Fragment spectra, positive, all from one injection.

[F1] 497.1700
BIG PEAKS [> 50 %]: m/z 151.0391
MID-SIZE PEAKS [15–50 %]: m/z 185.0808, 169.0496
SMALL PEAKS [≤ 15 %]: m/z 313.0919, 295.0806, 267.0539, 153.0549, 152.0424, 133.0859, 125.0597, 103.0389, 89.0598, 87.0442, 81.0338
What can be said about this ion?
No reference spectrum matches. Formula: undetermined. Small ions: 153.0549 C8H9O3+, 89.0598 C4H9O2+. Retention 2.4 min.

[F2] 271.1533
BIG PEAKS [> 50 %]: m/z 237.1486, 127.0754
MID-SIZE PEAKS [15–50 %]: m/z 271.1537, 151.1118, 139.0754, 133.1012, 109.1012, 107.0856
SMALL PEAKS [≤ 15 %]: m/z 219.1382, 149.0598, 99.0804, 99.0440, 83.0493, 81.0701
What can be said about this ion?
Ion formula probably C14H23O5+. This scan alone may not settle the call. Retention 2.6 min.
Peaks:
81.0701 C6H9+
83.0493 C5H7O+
99.0440 C5H7O2+
99.0804 C6H11O+
107.0856 C8H11+
109.1012 C8H13+
127.0754 C7H11O2+
133.1012 C10H13+
139.0754 C8H11O2+
149.0598 C9H9O2+
151.1118 C10H15O+
271.1537 precursor

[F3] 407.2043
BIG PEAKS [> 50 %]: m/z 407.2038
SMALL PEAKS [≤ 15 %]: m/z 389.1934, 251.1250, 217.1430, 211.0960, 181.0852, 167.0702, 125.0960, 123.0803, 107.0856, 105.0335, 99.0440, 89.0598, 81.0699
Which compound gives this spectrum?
Likely formula C20H32O7 ([M+Na]+, ion C20H32NaO7+). This scan alone may not settle the call. Retention 2.5 min.
Peaks:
81.0699 C6H9+
89.0598 C4H9O2+
99.0440 C5H7O2+
105.0335 C7H5O+
107.0856 C8H11+
123.0803 C8H11O+
125.0960 C8H13O+
167.0702 C9H11O3+
181.0852 C10H13O3+
211.0960 C11H15O4+
217.1430 C11H21O4+
251.1250 C12H20NaO4+
389.1934 C20H30NaO6+
407.2038 precursor

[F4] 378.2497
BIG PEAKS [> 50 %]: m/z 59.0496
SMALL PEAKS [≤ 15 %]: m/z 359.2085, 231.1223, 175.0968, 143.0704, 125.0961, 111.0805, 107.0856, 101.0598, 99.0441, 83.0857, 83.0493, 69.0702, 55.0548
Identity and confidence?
Likely formula C18H32O7 ([M+NH4]+, ion C18H36NO7+). Retention 2.6 min.
Peaks:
55.0548 C4H7+
59.0496 C3H7O+
69.0702 C5H9+
83.0493 C5H7O+
83.0857 C6H11+
99.0441 C5H7O2+
101.0598 C5H9O2+
107.0856 C8H11+
111.0805 C7H11O+
125.0961 C8H13O+
143.0704 C7H11O3+
175.0968 C8H15O4+
231.1223 C11H19O5+

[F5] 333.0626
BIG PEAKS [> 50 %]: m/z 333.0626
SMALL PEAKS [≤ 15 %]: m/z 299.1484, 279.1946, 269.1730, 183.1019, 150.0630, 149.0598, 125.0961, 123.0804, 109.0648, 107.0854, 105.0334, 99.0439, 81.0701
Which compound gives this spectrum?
[M+Na]+ of C12H14N4O4S; probably Sulfadimethoxine, COc1cc(NS(=O)(=O)c2ccc(N)cc2)nc(OC)n1 or a near isomer. This ion alone may not settle the call. Retention 2.6 min.
Peaks:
81.0701 C6H9+
99.0439 C5H7O2+
105.0334 C7H5O+
107.0854 C8H11+
109.0648 C7H9O+
123.0804 C8H11O+
125.0961 C8H13O+
149.0598 C9H9O2+
183.1019 C11H14NNa+•
333.0626 precursor

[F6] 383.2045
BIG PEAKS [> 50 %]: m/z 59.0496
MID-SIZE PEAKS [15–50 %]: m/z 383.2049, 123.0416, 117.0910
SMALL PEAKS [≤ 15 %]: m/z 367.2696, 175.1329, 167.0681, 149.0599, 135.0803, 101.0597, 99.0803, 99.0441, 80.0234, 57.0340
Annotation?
Ion formula probably C18H32NaO7+. This ion alone may not settle the call. Retention 2.6 min.
Peaks:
57.0340 C3H5O+
59.0496 C3H7O+
99.0441 C5H7O2+
101.0597 C5H9O2+
117.0910 C6H13O2+
123.0416 C5H8NaO2+
149.0599 C9H9O2+
167.0681 C7H12NaO3+
175.1329 C9H19O3+
383.2049 precursor

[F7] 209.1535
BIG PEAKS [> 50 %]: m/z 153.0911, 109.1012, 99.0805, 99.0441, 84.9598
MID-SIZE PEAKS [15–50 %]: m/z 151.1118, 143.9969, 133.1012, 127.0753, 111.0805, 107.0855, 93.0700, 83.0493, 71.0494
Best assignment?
Likely formula C13H20O2 ([M+H]+, ion C13H21O2+). Retention 2.6 min.
Peaks:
71.0494 C4H7O+
83.0493 C5H7O+
93.0700 C7H9+
99.0441 C5H7O2+
99.0805 C6H11O+
107.0855 C8H11+
109.1012 C8H13+
111.0805 C7H11O+
127.0753 C7H11O2+
133.1012 C10H13+
151.1118 C10H15O+
153.0911 C9H13O2+

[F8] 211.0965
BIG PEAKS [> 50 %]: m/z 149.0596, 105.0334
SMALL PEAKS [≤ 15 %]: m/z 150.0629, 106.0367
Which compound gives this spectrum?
Tentatively 2-(2-Hydroxyethoxy)ethyl benzoate, O=C(OCCOCCO)c1ccccc1 or a related isomer (C11H14O4, [M+H]+). Class: Benzene and substituted derivatives. Retention 2.4 min.
Ranked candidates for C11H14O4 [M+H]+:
2-(2-Hydroxyethoxy)ethyl benzoate, O=C(OCCOCCO)c1ccccc1 44%
something else 56%
Peaks:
105.0334 C7H5O+
149.0596 C9H9O2+

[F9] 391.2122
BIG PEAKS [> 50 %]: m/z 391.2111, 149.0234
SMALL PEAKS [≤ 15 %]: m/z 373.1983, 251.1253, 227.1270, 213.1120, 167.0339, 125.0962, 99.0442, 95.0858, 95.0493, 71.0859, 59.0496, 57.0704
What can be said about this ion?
Likely formula C22H30O6 ([M+H]+, ion C22H31O6+). This scan alone may not settle the call. Retention 2.6 min.
Peaks:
57.0704 C4H9+
59.0496 C3H7O+
71.0859 C5H11+
95.0493 C6H7O+
95.0858 C7H11+
99.0442 C5H7O2+
125.0962 C8H13O+
149.0234 C8H5O3+
167.0339 C8H7O4+
213.1120 C11H17O4+
227.1270 C12H19O4+
391.2111 precursor

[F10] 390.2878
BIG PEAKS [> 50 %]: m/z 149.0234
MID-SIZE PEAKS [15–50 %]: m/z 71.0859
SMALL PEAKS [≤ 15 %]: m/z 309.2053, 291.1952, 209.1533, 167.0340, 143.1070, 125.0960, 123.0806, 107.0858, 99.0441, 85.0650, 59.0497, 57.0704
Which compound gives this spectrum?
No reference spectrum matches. Formula: undetermined. Small ions: 143.1070 C8H15O2+, 123.0806 C8H11O+, 107.0858 C8H11+, 85.0650 C5H9O+, 71.0859 C5H11+, 59.0497 C3H7O+, 57.0704 C4H9+. Retention 2.4 min.

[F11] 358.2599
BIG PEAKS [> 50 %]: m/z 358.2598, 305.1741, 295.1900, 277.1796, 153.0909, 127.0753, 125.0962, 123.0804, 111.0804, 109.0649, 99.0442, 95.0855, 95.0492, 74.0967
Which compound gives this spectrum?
Ion formula probably C19H36NO5+. This scan alone may not settle the call. Retention 2.4 min.
Peaks:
95.0492 C6H7O+
95.0855 C7H11+
99.0442 C5H7O2+
109.0649 C7H9O+
111.0804 C7H11O+
123.0804 C8H11O+
125.0962 C8H13O+
127.0753 C7H11O2+
153.0909 C9H13O2+
277.1796 C17H25O3+
295.1900 C17H27O4+
358.2598 precursor

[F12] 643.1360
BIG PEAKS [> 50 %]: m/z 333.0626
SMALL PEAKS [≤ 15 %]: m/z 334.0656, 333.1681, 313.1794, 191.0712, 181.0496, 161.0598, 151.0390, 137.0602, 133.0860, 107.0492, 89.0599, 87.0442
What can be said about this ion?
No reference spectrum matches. Formula: undetermined. Small ions: 89.0599 C4H9O2+, 87.0442 C4H7O2+. Retention 2.6 min.

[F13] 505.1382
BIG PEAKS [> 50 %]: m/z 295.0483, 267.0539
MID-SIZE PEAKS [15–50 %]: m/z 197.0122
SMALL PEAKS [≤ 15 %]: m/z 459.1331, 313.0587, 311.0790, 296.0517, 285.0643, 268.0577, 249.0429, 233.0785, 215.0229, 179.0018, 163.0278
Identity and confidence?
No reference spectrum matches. Tentative formulas, best first: C22H25N4O8S+, score 0.12. Retention 2.5 min.

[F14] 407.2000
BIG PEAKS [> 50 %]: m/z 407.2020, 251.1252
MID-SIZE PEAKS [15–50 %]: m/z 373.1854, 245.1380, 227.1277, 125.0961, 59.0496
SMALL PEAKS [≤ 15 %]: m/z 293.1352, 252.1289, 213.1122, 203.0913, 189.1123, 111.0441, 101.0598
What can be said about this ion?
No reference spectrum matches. Tentative formulas, best first: C17H31N2O9+, score 0.15. Small ions: 59.0496 C3H7O+. Retention 2.7 min.

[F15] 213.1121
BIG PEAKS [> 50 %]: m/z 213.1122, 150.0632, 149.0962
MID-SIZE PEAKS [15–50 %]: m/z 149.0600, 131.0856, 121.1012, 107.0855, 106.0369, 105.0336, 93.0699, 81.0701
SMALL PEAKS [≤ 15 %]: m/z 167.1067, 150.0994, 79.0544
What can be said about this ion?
Likely formula C11H16O4 ([M+H]+, ion C11H17O4+). Retention 2.4 min.
Peaks:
79.0544 C6H7+
81.0701 C6H9+
93.0699 C7H9+
105.0336 C7H5O+
107.0855 C8H11+
121.1012 C9H13+
131.0856 C10H11+
149.0600 C9H9O2+
149.0962 C10H13O+
167.1067 C10H15O2+
213.1122 precursor

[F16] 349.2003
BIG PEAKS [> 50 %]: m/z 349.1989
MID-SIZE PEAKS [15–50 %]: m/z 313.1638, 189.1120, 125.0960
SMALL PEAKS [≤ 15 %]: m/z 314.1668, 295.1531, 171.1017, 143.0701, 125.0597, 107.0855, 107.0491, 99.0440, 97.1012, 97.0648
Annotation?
Ion formula probably C20H29O5+. This scan alone may not settle the call. Retention 2.6 min.
Peaks:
97.0648 C6H9O+
97.1012 C7H13+
99.0440 C5H7O2+
107.0491 C7H7O+
107.0855 C8H11+
125.0597 C7H9O2+
125.0960 C8H13O+
143.0701 C7H11O3+
171.1017 C9H15O3+
189.1120 C9H17O4+
295.1531 C16H23O5+
349.1989 precursor

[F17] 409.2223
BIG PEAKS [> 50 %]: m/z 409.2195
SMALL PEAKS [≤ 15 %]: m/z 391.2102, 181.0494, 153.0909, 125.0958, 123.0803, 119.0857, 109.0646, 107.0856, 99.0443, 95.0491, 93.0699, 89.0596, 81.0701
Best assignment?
Ion formula probably C20H34NaO7+. Retention 2.4 min.
Peaks:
81.0701 C6H9+
89.0596 C4H9O2+
93.0699 C7H9+
95.0491 C6H7O+
99.0443 C5H7O2+
107.0856 C8H11+
109.0646 C7H9O+
119.0857 C9H11+
123.0803 C8H11O+
125.0958 C8H13O+
153.0909 C9H13O2+
181.0494 C9H9O4+
391.2102 C20H32NaO6+
409.2195 precursor

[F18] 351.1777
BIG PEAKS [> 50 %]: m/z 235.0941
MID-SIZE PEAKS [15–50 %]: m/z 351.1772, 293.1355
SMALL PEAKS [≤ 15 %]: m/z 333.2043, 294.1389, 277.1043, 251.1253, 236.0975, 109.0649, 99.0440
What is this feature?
Likely formula C17H28O6 ([M+Na]+, ion C17H28NaO6+). Retention 2.5 min.
Peaks:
235.0941 C11H16NaO4+
277.1043 C13H18NaO5+
293.1355 C14H22NaO5+
351.1772 precursor

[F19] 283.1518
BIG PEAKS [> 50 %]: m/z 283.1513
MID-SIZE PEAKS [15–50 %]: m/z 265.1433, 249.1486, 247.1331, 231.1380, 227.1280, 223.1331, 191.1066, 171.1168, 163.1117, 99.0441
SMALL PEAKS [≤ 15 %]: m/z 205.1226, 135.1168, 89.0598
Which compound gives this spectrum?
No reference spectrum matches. Formula: undetermined. Small ions: 171.1168 C13H15+, 89.0598 C4H9O2+. Retention 2.5 min.

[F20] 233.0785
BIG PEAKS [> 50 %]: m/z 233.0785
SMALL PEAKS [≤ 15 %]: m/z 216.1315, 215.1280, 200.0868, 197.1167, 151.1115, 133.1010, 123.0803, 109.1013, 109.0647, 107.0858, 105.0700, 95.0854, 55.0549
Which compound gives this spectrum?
Likely formula C11H14O4 ([M+Na]+, ion C11H14NaO4+). Retention 2.5 min.

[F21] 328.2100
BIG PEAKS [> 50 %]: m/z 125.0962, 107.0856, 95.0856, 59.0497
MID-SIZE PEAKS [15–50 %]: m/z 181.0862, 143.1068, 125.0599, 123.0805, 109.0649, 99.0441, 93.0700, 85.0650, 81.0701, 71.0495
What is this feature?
Ion formula probably C17H30NO5+. This scan alone may not settle the call. Retention 2.5 min.
Peaks:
59.0497 C3H7O+
71.0495 C4H7O+
81.0701 C6H9+
85.0650 C5H9O+
93.0700 C7H9+
95.0856 C7H11+
99.0441 C5H7O2+
107.0856 C8H11+
109.0649 C7H9O+
123.0805 C8H11O+
125.0599 C7H9O2+
125.0962 C8H13O+
143.1068 C8H15O2+
181.0862 C10H13O3+

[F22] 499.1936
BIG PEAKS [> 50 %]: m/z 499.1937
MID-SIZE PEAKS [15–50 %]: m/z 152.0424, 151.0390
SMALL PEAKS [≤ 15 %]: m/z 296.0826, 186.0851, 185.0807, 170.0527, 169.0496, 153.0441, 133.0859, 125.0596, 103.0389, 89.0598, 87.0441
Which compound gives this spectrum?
Likely formula C25H32O9 ([M+Na]+, ion C25H32NaO9+). This ion alone may not settle the call. Retention 2.4 min.
Peaks:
87.0441 C4H7O2+
89.0598 C4H9O2+
103.0389 C4H7O3+
125.0596 C7H9O2+
133.0859 C6H13O3+
151.0390 C8H7O3+
169.0496 C8H9O4+
185.0807 C9H13O4+
499.1937 precursor

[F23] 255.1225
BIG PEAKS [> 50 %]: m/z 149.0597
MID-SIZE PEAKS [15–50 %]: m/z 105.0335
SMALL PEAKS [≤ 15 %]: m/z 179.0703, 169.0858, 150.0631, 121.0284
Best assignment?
Likely 2-[2-(2-hydroxyethoxy)ethoxy]ethyl benzoate, O=C(OCCOCCOCCO)c1ccccc1 (C13H18O5, [M+H]+). Class: Benzene and substituted derivatives. Retention 2.5 min.
Ranked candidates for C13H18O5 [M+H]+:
2-[2-(2-hydroxyethoxy)ethoxy]ethyl benzoate, O=C(OCCOCCOCCO)c1ccccc1 79%
something else 21%
Peaks:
105.0335 C7H5O+ benzoyl
149.0597 C9H9O2+ (piece *CCOC(=O)c1ccccc1)

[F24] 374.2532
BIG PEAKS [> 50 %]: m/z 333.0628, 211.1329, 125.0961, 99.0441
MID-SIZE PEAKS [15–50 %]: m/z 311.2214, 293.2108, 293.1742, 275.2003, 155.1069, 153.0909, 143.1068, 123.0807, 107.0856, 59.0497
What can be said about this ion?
Likely formula C19H32O6 ([M+NH4]+, ion C19H36NO6+). Retention 2.6 min.
Peaks:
59.0497 C3H7O+
99.0441 C5H7O2+
107.0856 C8H11+
123.0807 C8H11O+
125.0961 C8H13O+
143.1068 C8H15O2+
153.0909 C9H13O2+
155.1069 C9H15O2+
211.1329 C12H19O3+
275.2003 C18H27O2+
293.1742 C17H25O4+
293.2108 C18H29O3+
311.2214 C18H31O4+

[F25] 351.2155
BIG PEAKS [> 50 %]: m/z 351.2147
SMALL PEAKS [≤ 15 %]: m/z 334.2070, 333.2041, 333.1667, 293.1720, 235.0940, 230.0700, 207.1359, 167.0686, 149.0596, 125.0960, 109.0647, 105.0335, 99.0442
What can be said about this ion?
Ion formula probably C20H31O5+. This scan alone may not settle the call. Retention 2.4 min.
Peaks:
99.0442 C5H7O2+
105.0335 C7H5O+
109.0647 C7H9O+
125.0960 C8H13O+
149.0596 C9H9O2+
351.2147 precursor

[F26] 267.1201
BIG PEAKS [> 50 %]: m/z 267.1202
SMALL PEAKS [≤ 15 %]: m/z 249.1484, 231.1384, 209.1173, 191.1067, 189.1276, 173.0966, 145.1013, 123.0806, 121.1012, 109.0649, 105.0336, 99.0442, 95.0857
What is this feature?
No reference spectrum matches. Formula: undetermined. Small ions: 123.0806 C8H11O+, 121.1012 C9H13+, 99.0442 C5H7O2+, 95.0857 C7H11+. Retention 2.5 min.

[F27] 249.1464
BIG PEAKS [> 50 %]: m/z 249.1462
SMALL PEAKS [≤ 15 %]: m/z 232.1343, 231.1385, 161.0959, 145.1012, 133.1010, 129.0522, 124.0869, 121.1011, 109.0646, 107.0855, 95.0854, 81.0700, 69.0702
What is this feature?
Likely formula C13H22O3 ([M+Na]+, ion C13H22NaO3+). This scan alone may not settle the call. Retention 2.6 min.
Peaks:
69.0702 C5H9+
81.0700 C6H9+
95.0854 C7H11+
107.0855 C8H11+
109.0646 C7H9O+
121.1011 C9H13+
129.0522 C4H10NaO3+
133.1010 C10H13+
145.1012 C11H13+
161.0959 C11H13O+
249.1462 precursor

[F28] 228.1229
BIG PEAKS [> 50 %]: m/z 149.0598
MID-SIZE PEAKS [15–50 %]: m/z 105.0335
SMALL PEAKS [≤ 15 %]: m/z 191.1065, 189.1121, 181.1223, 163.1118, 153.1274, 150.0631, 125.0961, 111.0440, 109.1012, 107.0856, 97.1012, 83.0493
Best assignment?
Likely 2-(2-Hydroxyethoxy)ethyl benzoate, O=C(OCCOCCO)c1ccccc1 (C11H14O4, [M+NH4]+). Class: Benzene and substituted derivatives. Retention 2.5 min.
Ranked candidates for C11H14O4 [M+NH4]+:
2-(2-Hydroxyethoxy)ethyl benzoate, O=C(OCCOCCO)c1ccccc1 73%
something else 27%
Peaks:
83.0493 C5H7O+
97.1012 C7H13+
105.0335 C7H5O+ benzoyl
107.0856 C8H11+
109.1012 C8H13+
111.0440 C6H7O2+
125.0961 C8H13O+
149.0598 C9H9O2+ (piece *CCOC(=O)c1ccccc1)
153.1274 C10H17O+
189.1121 C9H17O4+

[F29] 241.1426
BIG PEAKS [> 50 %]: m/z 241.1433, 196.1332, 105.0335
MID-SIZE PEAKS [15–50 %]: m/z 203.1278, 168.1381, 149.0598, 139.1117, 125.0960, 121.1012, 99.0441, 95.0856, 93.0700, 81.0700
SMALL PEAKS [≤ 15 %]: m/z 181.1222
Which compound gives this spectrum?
Ion formula probably C13H21O4+. Retention 2.5 min.
Ranked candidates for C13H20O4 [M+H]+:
bis(prop-2-enyl) heptanedioate, C=CCOC(=O)CCCCCC(=O)OCC=C 4%
C#CCOC(=O)CCCCCCCCC(=O)O (in silico) 3%
9-acetyloxynona-2,7-dienyl acetate, CC(=O)OCC=CCCCC=CCOC(C)=O 3%
something else 90%
Peaks:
81.0700 C6H9+
93.0700 C7H9+
95.0856 C7H11+
99.0441 C5H7O2+
105.0335 C7H5O+
121.1012 C9H13+
125.0960 C8H13O+
139.1117 C9H15O+
181.1222 C11H17O2+
203.1278 C10H19O4+
241.1433 precursor

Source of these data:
Source: Homo sapiens
Instrument: Q Exactive
Sample: extract: ethanol-water (9:1); method: C18 reverse phase, positive ESI, Q Exactive; material: oral cavity swab; time: day 0
Accession: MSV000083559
